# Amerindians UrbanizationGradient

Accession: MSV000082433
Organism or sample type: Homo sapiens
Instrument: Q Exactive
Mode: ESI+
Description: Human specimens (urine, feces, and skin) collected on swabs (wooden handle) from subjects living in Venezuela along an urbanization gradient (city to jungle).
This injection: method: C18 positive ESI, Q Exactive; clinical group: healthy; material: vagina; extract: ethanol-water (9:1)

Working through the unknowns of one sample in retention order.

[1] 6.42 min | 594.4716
(81.0702,65) C6H9+
(93.0701,57) C7H9+
(95.0856,53) C7H11+
(99.0442,68) C5H7O2+
(107.0857,42) C8H11+
(119.0856,41) C9H11+
(149.0964,66) C10H13O+
(165.0913,70) C10H13O2+
(183.1018,100) C10H15O3+
(293.1742,51) C17H25O4+
Result: C35H64NO6+; most likely C35H60O6 as [M+NH4]+. No structure assigned. This scan alone may not settle the call. (p = 0.79)

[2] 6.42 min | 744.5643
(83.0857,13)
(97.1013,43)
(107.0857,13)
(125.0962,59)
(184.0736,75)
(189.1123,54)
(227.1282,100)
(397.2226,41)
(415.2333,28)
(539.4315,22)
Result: Low-mass fragments fit 107.0857 C8H11+, 97.1013 C7H13+, 83.0857 C6H11+. No formula scored well. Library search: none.

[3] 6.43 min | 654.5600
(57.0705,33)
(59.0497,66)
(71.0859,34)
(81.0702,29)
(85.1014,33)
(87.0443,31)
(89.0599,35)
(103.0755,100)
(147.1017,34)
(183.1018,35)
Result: Low-mass fragments fit 147.1017 C7H15O3+, 103.0755 C5H11O2+, 89.0599 C4H9O2+, 87.0443 C4H7O2+, 85.1014 C6H13+, 81.0702 C6H9+, 71.0859 C5H11+, 59.0497 C3H7O+, 57.0705 C4H9+. Often a marker: 89.0599 (polyethylene glycol unit); isomers are possible. No formula scored well. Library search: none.

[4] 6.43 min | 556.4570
(81.0701,34) C6H9+
(101.0598,15) C5H9O2+
(109.1013,13) C8H13+
(125.0598,10) C7H9O2+
(149.0963,25) C10H13O+
(163.1119,18) C11H15O+
(167.1068,27) C10H15O2+
(191.1068,25) C12H15O2+
(209.1175,100) C12H17O3+
(521.4204,49) C32H57O5+ (H2O + NH3 lost)
Result: C32H62NO6+; most likely C32H58O6 as [M+NH4]+. No structure assigned. (p = 0.82)

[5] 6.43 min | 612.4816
(59.0497,32) C3H7O+
(99.0442,29) C5H7O2+
(103.0755,45) C5H11O2+
(149.0963,55) C10H13O+
(167.1069,52) C10H15O2+
(183.1018,67) C10H15O3+
(195.1018,47) C11H15O3+
(229.1073,47) C11H17O5+
(275.1641,36) C17H23O3+
(293.1748,100) C17H25O4+
Result: Ion formula probably C35H66NO7+. (p = 0.58)

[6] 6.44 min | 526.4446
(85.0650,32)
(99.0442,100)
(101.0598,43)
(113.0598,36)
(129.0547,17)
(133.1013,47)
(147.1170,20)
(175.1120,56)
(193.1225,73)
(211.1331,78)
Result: Formula candidates: C31H60NO5+ 0.53. If C31H60NO5+: main product ions: 211.1331 C12H19O3+, 193.1225 C12H17O2+, 175.1120 C12H15O+, 147.1170 C11H15+, 129.0547 C6H9O3+, 113.0598 C6H9O2+, 101.0598 C5H9O2+, 99.0442 C5H7O2+, 85.0650 C5H9O+. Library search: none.

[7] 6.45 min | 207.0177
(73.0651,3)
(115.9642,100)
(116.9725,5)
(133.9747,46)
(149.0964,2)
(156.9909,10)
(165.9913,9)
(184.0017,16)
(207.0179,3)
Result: Reads as inorganic or metal-containing ion. This scan alone may not settle the call. (p = 0.78)

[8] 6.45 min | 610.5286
(57.0704,20) C4H9+
(59.0497,57) C3H7O+
(71.0859,21) C5H11+
(85.1014,22) C6H13+
(87.0442,20) C4H7O2+
(89.0599,25)
(103.0755,100) C5H11O2+
(137.0962,10) C9H13O+
(147.1017,31) C7H15O3+
(155.1068,6) C9H15O2+
Result: C33H72NO8+; most likely C33H68O8 as [M+NH4]+. No structure assigned. This scan alone may not settle the call. (p = 0.74).
Structure candidates for C33H68O8 [M+NH4]+, most likely first: CCCCCCCCCCCCCCCOCC(C)OCC(C)OCC(C)OCC(C)OCCOCCOCCO (0.14) | CCCCCCCCCCCCCCOCC(C)OCC(C)OCC(C)OCC(C)OCC(C)OCCOCCO (0.08) | other (0.78)

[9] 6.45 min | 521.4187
(81.0701,29) C6H9+
(95.0857,15) C7H11+
(109.1013,23) C8H13+
(121.1013,14)
(125.0598,17) C7H9O2+
(149.0964,33) C10H13O+
(163.1120,20) C11H15O+
(191.1067,24) C12H15O2+
(209.1175,100) C12H17O3+
(521.4193,34) C32H57O5+ (precursor)
Result: Ion formula probably C32H57O5+. Another ion of the same compound would help confirm this. (p = 0.55)

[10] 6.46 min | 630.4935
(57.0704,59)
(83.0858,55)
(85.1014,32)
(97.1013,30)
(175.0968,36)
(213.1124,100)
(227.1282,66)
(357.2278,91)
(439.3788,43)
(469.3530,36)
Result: Formula candidates: C35H68NO8+ 0.82. If C35H68NO8+: fragments: 469.3530 C27H49O6+, 439.3788 C27H51O4+, 357.2278 C19H33O6+, 227.1282 C12H19O4+, 213.1124 C11H17O4+, 175.0968 C8H15O4+, 97.1013 C7H13+, 85.1014 C6H13+, 83.0858 C6H11+, 57.0704 C4H9+. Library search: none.

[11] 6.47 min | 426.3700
(81.0701,18) C6H9+
(85.0286,41)
(95.0856,22) C7H11+
(107.0856,12) C8H11+
(109.1013,16) C8H13+
(159.1170,32) C12H15+
(161.1327,11) C12H17+
(367.3360,34) C27H43+ (C2H5NO lost)
(384.3631,30) C27H46N+ (C2H2O lost)
(426.3746,100) C29H48NO+ (precursor)
Result: Ion formula probably C29H48NO+. Likely class: Steroids and steroid derivatives. (p = 0.76).
Structure candidates, most likely first: CC(=O)NC1CCC2(C)C(=CC=C3C2CCC2(C)C3CCC2C(C)CCCC(C)C)C1 as [M+H]+ (0.07) | CC(=O)NC1CC2C3CCC(C(C)CCCC(C)C)C3(C)CCC2C2(C)CCC(O)CC12O as [M+H-2H2O]+ (0.04) | other (0.89)

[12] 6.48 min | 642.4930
(57.0705,80) C4H9+
(71.0860,49) C5H11+
(81.0702,96) C6H9+
(95.0857,97) C7H11+
(109.1013,49) C8H13+
(111.0806,50) C7H11O+
(123.0806,100)
(149.0964,48) C10H13O+
(411.3629,90)
(412.3662,60)
Result: Ion formula probably C34H69NNaO8+. Another ion of the same compound would help confirm this. (p = 0.62)

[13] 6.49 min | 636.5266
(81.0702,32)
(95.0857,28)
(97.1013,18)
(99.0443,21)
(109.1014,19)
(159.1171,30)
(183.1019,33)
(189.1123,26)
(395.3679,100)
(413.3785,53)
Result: Low-mass fragments fit 159.1171 C12H15+, 109.1014 C8H13+, 99.0443 C5H7O2+, 97.1013 C7H13+, 95.0857 C7H11+, 81.0702 C6H9+. No formula scored well. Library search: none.

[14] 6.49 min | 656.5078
(81.0701,81) C6H9+
(95.0857,54) C7H11+
(99.0442,89) C5H7O2+
(165.0914,40) C10H13O2+
(167.1069,44) C10H15O2+
(183.1020,53) C10H15O3+
(291.1588,100) C17H23O4+
(309.1693,44) C17H25O5+
(411.3623,82)
(412.3665,43)
Result: Tentatively Squamostatin-A, CCCCCCC(O)CCCC(O)C1CCC(C(O)CCC(O)C2CCC(CCCCCCCCCC3=CC(C)OC3=O)O2)O1 or a related isomer (C37H66O8, [M+NH4]+). (p = 0.51)

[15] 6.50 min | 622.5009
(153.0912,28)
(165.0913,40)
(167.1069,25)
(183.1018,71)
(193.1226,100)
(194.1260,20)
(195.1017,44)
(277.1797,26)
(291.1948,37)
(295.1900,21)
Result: Formula candidates: C37H68NO6+ 0.18. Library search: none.

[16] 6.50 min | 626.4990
(81.0701,55) C6H9+
(95.0856,55) C7H11+
(99.0441,52) C5H7O2+
(111.0805,43) C7H11O+
(149.0963,86) C10H13O+
(167.1069,72) C10H15O2+
(183.1018,54) C10H15O3+
(195.1018,51) C11H15O3+
(275.1642,43) C17H23O3+
(293.1744,100) C17H25O4+
Result: Ion formula probably C36H68NO7+. (p = 0.67)

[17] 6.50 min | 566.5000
(57.0704,15) C4H9+
(59.0497,49) C3H7O+
(71.0859,17) C5H11+
(83.0857,5) C6H11+
(85.1014,18) C6H13+
(87.0442,21) C4H7O2+
(89.0598,20)
(103.0754,100) C5H11O2+
(147.1017,25) C7H15O3+
(163.0967,6) C7H15O4+
Result: Ion formula probably C31H68NO7+. (p = 0.57).
Structure candidates for C31H64O7 [M+NH4]+, most likely first: CCCCCCCCCCCCCCCCCCOCCOCCOCCOCCOCCOCCOC (0.28) | other (0.72)

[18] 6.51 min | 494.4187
(55.0548,22) C4H7+
(93.0700,18) C7H9+
(99.0442,100) C5H7O2+
(105.0700,36) C8H9+
(119.0857,22) C9H11+
(133.1013,84)
(147.1169,33) C11H15+
(157.1015,23) C12H13+
(175.1120,50) C12H15O+
(193.1225,52) C12H17O2+
Result: C30H56NO4+; most likely C30H52O4 as [M+NH4]+. No structure assigned. (p = 0.80)

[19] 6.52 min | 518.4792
(57.0705,9) C4H9+
(71.0860,9) C5H11+
(81.0703,12) C6H9+
(87.0443,14) C4H7O2+
(89.0599,9)
(95.0856,10) C7H11+
(237.2215,16) C16H29O+
(255.2321,100) C16H31O2+
(265.2532,8) C18H33O+
(283.2632,57) C18H35O2+
Result: Ion formula probably C30H64NO5+. (p = 0.59)

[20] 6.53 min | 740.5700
(81.0702,87) C6H9+
(95.0492,76) C6H7O+
(95.0858,95) C7H11+
(99.0443,100) C5H7O2+
(107.0858,69) C8H11+
(149.0961,76) C10H13O+
(153.0912,65) C9H13O2+
(165.0913,67) C10H13O2+
(167.1070,69) C10H15O2+
(183.1021,91) C10H15O3+
Result: Tentatively the lipid HexCer 36:3;O3 (C42H77NO9, [M+H]+). This scan alone may not settle the call. (p = 0.54)

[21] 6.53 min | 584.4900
(57.0704,38) C4H9+
(81.0702,61) C6H9+
(87.0443,100) C4H7O2+
(95.0493,33) C6H7O+
(95.0857,53) C7H11+
(99.0443,33) C5H7O2+
(153.0913,44) C9H13O2+
(191.1069,37) C12H15O2+
(409.3684,77) C26H49O3+
(411.3628,94)
Result: Ion formula probably C34H66NO6+. (p = 0.51)

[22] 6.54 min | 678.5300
(139.0755,47) C8H11O2+
(141.0911,40) C8H13O2+
(151.1121,66) C10H15O+
(153.0914,100) C9H13O2+
(183.1021,57) C10H15O3+
(209.1178,67) C12H17O3+
(267.1596,59) C15H23O4+
(279.1588,46) C16H23O4+
(297.1696,60) C16H25O5+
(361.2384,97) C22H33O4+
Result: C40H72NO7+; most likely C40H68O7 as [M+NH4]+. No structure assigned. (p = 0.72)

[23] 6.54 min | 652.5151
(139.0755,40) C8H11O2+
(141.0911,49) C8H13O2+
(151.1120,71) C10H15O+
(153.0912,100) C9H13O2+
(209.1175,51) C12H17O3+
(223.1332,45) C13H19O3+
(267.1592,48) C15H23O4+
(279.1589,55) C16H23O4+
(297.1695,62) C16H25O5+
(361.2380,86)
Result: C38H70NO7+; most likely C38H66O7 as [M+NH4]+. No structure assigned. (p = 0.72)

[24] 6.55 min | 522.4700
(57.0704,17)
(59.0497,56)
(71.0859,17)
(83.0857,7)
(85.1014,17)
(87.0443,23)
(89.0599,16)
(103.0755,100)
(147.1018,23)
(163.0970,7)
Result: Low-mass fragments fit 147.1018 C7H15O3+, 103.0755 C5H11O2+, 89.0599 C4H9O2+, 87.0443 C4H7O2+, 85.1014 C6H13+, 83.0857 C6H11+, 71.0859 C5H11+, 59.0497 C3H7O+, 57.0704 C4H9+. Often a marker: 89.0599 (polyethylene glycol unit); isomers are possible. No formula scored well. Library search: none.

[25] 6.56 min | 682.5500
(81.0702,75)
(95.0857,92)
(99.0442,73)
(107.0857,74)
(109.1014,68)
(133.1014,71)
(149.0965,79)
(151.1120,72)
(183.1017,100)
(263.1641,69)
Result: Low-mass fragments fit 151.1120 C10H15O+, 149.0965 C10H13O+, 109.1014 C8H13+, 107.0857 C8H11+, 99.0442 C5H7O2+, 95.0857 C7H11+, 81.0702 C6H9+. No formula scored well. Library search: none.

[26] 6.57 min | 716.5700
(97.1014,11) C7H13+
(125.0963,13)
(189.1124,10) C9H17O4+
(227.1282,9) C12H19O4+
(252.2689,18) C17H34N+
(264.2687,100) C18H34N+
(282.2791,8) C18H36NO+
(369.2282,8) C20H33O6+
(387.2387,7) C20H35O7+
(518.4937,14) C34H64NO2+
Result: Probably HexCer 34:1;O3, C40H77NO9, as [M+H]+. (p = 0.70)

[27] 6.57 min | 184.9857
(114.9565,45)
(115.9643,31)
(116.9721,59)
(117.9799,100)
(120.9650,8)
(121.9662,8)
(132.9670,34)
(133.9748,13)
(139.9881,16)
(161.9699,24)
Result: Reads as inorganic or metal-containing ion. (p = 0.80)

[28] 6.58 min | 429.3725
(57.0705,12) C4H9+
(60.0813,12)
(69.0703,8) C5H9+
(71.0860,9) C5H11+
(81.0702,10) C6H9+
(85.0287,100) C4H5O2+
(95.0857,13) C7H11+
(163.1121,10) C11H15O+
(165.0913,50) C10H13O2+
(429.3748,45) C29H49O2+ (precursor)
Result: The ion is C29H49O2+. This scan alone may not settle the call. (p = 0.96)

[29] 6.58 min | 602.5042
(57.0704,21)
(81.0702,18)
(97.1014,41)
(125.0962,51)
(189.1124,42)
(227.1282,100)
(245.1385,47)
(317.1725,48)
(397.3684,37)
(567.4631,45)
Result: Low-mass fragments fit 97.1014 C7H13+, 81.0702 C6H9+, 57.0704 C4H9+. No formula scored well. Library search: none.

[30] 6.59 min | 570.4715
(81.0702,66) C6H9+
(99.0442,17) C5H7O2+
(101.0599,23) C5H9O2+
(111.0806,35) C7H11O+
(149.0964,26) C10H13O+
(163.1121,20) C11H15O+
(167.1070,67) C10H15O2+
(191.1069,36) C12H15O2+
(209.1176,100) C12H17O3+
(227.1284,22) C12H19O4+
Result: Ion formula probably C33H64NO6+. Another ion of the same compound would help confirm this. (p = 0.59)
